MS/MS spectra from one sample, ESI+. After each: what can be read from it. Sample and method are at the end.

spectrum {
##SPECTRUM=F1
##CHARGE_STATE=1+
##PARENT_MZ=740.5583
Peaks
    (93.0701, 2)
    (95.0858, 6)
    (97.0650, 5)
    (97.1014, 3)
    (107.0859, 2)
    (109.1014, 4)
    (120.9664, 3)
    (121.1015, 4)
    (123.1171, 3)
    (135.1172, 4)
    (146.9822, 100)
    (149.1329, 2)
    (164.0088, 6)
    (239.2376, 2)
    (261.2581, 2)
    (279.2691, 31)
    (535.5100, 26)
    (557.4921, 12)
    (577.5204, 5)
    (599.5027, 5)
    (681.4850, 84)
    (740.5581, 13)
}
C40H80NNaO7P+; most likely C40H80NO7P as [M+Na]+. No structure assigned. Elutes at 21.4 min.
Peak formulas, by exact mass: 95.0858 = C7H11+; 97.0650 = C6H9O+; 109.1014 = C8H13+; 121.1015 = C9H13+; 135.1172 = C10H15+; 146.9822 = C2H5NaO4P+; 164.0088 = C2H8NNaO4P+; 279.2691 = C19H35O+; 535.5100 = C35H67O3+; 557.4921 = C35H66NaO3+; 577.5204 = C37H69O4+; 681.4850 = C37H71NaO7P+ loss of C3H9N; 740.5581 = precursor

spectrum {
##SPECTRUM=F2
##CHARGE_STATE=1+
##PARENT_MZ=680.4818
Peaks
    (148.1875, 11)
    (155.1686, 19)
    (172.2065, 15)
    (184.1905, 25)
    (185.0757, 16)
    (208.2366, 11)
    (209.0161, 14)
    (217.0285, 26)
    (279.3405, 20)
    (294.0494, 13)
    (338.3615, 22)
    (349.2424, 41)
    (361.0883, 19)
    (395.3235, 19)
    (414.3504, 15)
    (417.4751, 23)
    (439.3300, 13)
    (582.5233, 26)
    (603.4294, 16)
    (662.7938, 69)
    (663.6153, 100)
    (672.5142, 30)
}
Composition C42H67NO4P+; not identified further. This ion alone may not settle the call. Much of the strong signal is not assigned to this ion. Elutes at 21.3 min.

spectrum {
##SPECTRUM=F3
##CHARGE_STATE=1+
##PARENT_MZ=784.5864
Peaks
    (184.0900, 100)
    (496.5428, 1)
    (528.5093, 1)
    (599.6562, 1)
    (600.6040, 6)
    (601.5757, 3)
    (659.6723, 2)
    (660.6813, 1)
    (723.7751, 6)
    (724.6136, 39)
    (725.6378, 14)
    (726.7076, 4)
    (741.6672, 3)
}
C44H83NO8P+; most likely C44H82NO8P as [M+H]+. No structure assigned. Class: Glycerophospholipids. A better scan would help confirm this. Elutes at 20.3 min.

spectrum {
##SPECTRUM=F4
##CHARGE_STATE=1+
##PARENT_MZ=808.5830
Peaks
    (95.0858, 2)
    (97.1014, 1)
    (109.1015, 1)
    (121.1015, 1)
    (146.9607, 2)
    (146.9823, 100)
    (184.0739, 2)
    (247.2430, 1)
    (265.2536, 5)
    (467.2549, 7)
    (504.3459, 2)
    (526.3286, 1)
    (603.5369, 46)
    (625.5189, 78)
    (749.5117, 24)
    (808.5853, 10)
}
Composition C44H84NNaO8P+; not identified further. Elutes at 20.7 min.
Peak formulas, by exact mass: 146.9823 = C2H5NaO4P+; 265.2536 = C18H33O+; 467.2549 = C23H41NaO6P+; 603.5369 = C39H71O4+; 749.5117 = C41H75NaO8P+ loss of C3H9N; 808.5853 = precursor

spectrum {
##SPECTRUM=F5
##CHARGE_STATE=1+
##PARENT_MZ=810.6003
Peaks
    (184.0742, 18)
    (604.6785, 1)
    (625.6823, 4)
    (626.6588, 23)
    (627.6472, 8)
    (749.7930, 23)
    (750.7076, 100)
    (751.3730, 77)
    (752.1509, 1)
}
Tentative composition C46H85NO8P+. A better scan would help confirm this. Much of the strong signal is not assigned to this ion. Elutes at 20.8 min.

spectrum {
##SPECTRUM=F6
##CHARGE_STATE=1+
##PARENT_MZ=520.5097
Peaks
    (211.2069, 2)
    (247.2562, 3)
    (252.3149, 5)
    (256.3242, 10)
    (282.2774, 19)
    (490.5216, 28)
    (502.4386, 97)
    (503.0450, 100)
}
Tentative composition C34H66NO2+. A better scan would help confirm this. Much of the strong signal is not assigned to this ion. Elutes at 20.9 min.

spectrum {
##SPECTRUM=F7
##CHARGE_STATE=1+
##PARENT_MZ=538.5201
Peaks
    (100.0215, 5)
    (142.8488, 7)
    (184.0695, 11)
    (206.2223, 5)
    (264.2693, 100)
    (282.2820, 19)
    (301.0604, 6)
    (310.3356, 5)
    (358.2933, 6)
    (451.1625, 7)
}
A weak lead: Cer 34:1;O2, C34H67NO3, [M+H]+. Elutes at 21.0 min.
Peak formulas, by exact mass: 264.2693 = C18H34N+

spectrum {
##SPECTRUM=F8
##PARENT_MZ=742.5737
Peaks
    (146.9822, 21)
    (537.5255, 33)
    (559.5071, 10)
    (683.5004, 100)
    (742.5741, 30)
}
C40H82NNaO7P+; most likely C40H82NO7P as [M+Na]+. No structure assigned. Class: Glycerophospholipids. Elutes at 21.7 min.
Peak formulas, by exact mass: 146.9822 = C2H5NaO4P+; 537.5255 = C35H69O3+; 559.5071 = C35H68NaO3+; 683.5004 = C37H73NaO7P+ loss of C3H9N; 742.5741 = precursor

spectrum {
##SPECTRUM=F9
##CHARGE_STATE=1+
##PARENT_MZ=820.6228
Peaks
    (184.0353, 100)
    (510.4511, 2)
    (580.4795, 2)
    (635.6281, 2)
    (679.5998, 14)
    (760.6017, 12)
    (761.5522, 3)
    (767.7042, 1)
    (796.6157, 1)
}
Tentative composition C48H87NO7P+. Elutes at 21.5 min.

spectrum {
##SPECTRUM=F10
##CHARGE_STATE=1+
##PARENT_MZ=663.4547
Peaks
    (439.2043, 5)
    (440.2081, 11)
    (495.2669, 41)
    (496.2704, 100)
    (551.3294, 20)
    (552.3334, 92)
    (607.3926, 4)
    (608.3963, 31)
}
[M+H]+ of C42H63O4P, probably Tris(2,4-di-tert-butylphenyl)phosphate, CC(C)(C)c1ccc(OP(=O)(Oc2ccc(C(C)(C)C)cc2C(C)(C)C)Oc2ccc(C(C)(C)C)cc2C(C)(C)C)c(C(C)(C)C)c1. Elutes at 21.3 min.

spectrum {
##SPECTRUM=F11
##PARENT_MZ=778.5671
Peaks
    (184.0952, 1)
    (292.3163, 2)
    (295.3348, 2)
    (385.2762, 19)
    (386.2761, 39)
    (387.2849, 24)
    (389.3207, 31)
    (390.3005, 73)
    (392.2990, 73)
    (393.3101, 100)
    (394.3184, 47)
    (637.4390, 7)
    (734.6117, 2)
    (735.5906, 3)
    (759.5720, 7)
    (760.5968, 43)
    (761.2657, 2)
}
Tentative composition C45H79NO7P+. The selected precursor is its M+2 isotope peak. Elutes at 21.7 min.

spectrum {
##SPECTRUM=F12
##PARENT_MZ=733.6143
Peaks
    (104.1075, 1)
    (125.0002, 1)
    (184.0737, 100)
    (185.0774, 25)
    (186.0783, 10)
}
Tentative composition C41H84N2O6P+. The selected precursor is its M+2 isotope peak. Elutes at 20.6 min.

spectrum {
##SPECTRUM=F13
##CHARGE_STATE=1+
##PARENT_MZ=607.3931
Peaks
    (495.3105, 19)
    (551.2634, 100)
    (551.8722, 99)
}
Tentative composition C38H56O4P+. A better scan would help confirm this. Much of the strong signal is not assigned to this ion. Elutes at 21.4 min.

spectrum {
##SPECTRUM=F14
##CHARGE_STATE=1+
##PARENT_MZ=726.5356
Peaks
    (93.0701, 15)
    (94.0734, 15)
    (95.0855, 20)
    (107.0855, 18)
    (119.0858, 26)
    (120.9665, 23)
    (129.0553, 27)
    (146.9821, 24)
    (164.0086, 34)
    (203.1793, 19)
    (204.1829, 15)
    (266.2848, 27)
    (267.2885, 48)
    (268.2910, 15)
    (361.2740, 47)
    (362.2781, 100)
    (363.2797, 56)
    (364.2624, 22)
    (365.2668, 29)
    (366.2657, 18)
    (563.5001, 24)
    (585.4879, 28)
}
Tentative composition C41H75NO7P+. The selected precursor is its M+2 isotope peak. Elutes at 20.4 min.

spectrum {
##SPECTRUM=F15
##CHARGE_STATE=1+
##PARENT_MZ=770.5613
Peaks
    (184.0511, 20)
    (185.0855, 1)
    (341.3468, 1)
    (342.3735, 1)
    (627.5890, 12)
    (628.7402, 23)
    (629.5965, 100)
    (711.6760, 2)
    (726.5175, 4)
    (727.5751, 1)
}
Tentative composition C43H79NO8P+. The selected precursor is its M+2 isotope peak. Elutes at 21.2 min.

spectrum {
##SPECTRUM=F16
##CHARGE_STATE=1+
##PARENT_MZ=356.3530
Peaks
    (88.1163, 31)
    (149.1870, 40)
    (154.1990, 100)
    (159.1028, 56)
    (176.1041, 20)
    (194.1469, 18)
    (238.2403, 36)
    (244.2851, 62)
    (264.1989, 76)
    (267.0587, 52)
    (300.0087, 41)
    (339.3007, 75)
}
Composition C22H46NO2+; not identified further. Elutes at 21.4 min.

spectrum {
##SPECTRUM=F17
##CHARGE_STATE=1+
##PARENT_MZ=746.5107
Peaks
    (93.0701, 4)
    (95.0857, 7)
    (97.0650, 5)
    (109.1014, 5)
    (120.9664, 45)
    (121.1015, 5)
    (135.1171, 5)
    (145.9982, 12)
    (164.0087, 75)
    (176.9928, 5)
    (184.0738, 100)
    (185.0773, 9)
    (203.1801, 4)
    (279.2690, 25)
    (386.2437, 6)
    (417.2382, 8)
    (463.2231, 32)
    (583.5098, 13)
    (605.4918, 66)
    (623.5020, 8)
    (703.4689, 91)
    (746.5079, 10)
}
Tentative composition C41H74NNaO7P+. Class: Glycerophospholipids. A better scan would help confirm this. Elutes at 20.3 min.
Peak formulas, by exact mass: 93.0701 = C7H9+; 95.0857 = C7H11+; 97.0650 = C6H9O+; 109.1014 = C8H13+; 121.1015 = C9H13+; 135.1171 = C10H15+; 145.9982 = C2H6NNaO3P+; 164.0087 = C2H8NNaO4P+; 176.9928 = C3H7NaO5P+; 203.1801 = C15H23+; 279.2690 = C19H35O+; 386.2437 = C18H38NNaO4P+; 417.2382 = C19H39NaO6P+; 463.2231 = C23H37NaO6P+; 583.5098 = C39H67O3+; 605.4918 = C39H66NaO3+; 703.4689 = C39H69NaO7P+ loss of C2H5N; 746.5079 = precursor

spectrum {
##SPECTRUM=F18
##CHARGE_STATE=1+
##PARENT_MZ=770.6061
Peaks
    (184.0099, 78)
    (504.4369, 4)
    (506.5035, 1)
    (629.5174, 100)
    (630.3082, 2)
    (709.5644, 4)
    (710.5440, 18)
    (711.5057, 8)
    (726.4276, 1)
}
A weak lead: PC O-36:3, C44H85NO7P, [M]+. A better scan would help confirm this. Elutes at 21.5 min.

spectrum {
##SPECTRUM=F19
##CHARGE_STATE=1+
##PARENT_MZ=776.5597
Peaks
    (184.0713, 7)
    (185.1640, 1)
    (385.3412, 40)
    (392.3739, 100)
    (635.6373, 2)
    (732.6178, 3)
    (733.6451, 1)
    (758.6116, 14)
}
Composition C45H79NO7P+; not identified further. A better scan would help confirm this. Much of the strong signal is not assigned to this ion. Elutes at 21.6 min.

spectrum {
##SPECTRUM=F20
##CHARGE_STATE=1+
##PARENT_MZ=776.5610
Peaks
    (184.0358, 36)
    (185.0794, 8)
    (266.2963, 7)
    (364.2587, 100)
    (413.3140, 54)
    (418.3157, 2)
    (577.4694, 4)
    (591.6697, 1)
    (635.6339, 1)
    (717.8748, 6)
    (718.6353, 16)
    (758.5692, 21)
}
Tentative composition C45H79NO7P+. Elutes at 21.0 min.

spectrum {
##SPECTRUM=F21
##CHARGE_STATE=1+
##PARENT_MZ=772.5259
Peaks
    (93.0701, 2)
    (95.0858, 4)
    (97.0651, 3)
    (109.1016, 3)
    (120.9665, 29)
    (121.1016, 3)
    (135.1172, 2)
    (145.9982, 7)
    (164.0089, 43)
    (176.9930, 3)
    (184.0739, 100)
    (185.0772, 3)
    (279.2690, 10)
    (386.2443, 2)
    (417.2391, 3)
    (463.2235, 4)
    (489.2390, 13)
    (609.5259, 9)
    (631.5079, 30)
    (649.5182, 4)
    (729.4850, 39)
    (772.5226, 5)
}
Tentative composition C43H76NNaO7P+. Class: Glycerophospholipids. Elutes at 20.4 min.
Peak formulas, by exact mass: 95.0858 = C7H11+; 145.9982 = C2H6NNaO3P+; 164.0089 = C2H8NNaO4P+; 279.2690 = C19H35O+; 489.2390 = C25H39NaO6P+; 609.5259 = C41H69O3+; 729.4850 = C41H71NaO7P+ loss of C2H5N; 772.5226 = precursor

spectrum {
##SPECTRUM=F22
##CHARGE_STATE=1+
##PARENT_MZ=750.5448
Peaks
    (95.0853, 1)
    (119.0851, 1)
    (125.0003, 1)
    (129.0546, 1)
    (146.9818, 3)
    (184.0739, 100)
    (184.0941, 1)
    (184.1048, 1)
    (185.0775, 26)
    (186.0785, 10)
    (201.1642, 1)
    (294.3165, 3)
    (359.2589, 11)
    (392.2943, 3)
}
Tentative composition C43H77NO7P+. Class: Glycerophospholipids. Elutes at 21.0 min.
Peak formulas, by exact mass: 184.0739 = C5H15NO4P+; 359.2589 = C23H35O3+

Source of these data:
Sample origin: Homo sapiens
Acquired on: LTQ Orbitrap Velos
Material: cells
Time: 48 h
Treatment: viral protein orf8 plasmid
Strain: HEK293T
Project: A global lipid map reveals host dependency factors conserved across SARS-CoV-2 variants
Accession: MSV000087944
